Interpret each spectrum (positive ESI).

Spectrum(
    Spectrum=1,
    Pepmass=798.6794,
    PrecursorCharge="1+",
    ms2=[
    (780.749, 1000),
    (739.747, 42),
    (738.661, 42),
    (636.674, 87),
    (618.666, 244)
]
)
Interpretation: The ion is C47H92NO8+. This scan alone may not settle the call. Much of the strong signal is not assigned to this ion. RT 24.0 min.

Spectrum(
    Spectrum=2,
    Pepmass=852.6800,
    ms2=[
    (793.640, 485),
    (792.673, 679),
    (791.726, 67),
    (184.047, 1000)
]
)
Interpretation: Tentative composition C50H95NO7P+. This scan alone may not settle the call. RT 24.0 min.

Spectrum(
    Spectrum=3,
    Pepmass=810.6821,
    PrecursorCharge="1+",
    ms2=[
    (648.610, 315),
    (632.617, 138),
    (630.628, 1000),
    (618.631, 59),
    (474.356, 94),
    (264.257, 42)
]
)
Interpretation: The ion is C48H92NO8+. This scan alone may not settle the call. RT 24.1 min.

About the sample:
Species: Homo sapiens
Mass spectrometer: LTQ Velos ETD
Clinical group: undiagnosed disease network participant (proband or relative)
Method: LC-MS/MS lipidomics positive mode
Material: blood plasma
Title: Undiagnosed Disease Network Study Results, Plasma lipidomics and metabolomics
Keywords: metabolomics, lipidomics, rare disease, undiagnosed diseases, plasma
